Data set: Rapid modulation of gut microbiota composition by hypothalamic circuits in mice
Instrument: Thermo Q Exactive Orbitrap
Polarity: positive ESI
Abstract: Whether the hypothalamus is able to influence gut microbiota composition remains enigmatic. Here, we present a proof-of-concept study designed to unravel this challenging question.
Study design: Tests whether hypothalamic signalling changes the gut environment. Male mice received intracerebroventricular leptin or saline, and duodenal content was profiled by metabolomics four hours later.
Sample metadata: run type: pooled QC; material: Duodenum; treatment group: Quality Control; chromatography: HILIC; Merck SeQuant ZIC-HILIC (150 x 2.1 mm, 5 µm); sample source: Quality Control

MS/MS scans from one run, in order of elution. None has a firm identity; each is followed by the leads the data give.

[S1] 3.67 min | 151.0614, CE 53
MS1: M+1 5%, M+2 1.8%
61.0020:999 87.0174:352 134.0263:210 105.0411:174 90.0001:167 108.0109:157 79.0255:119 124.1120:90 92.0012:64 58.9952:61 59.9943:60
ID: Composition C6H7N4O+; not identified further. This scan alone may not settle the call. Much of the strong signal is not assigned to this ion.

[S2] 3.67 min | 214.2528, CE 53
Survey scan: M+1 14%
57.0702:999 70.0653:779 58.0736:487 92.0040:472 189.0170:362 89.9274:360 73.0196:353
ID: Composition C14H32N+; not identified further. This scan alone may not settle the call. Much of the strong signal is not assigned to this ion.

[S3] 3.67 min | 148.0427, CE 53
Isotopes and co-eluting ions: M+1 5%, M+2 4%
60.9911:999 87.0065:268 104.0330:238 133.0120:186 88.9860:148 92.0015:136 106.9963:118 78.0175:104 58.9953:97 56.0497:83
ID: Composition C5H10NO2S+; not identified further. This scan alone may not settle the call. Much of the strong signal is not assigned to this ion.
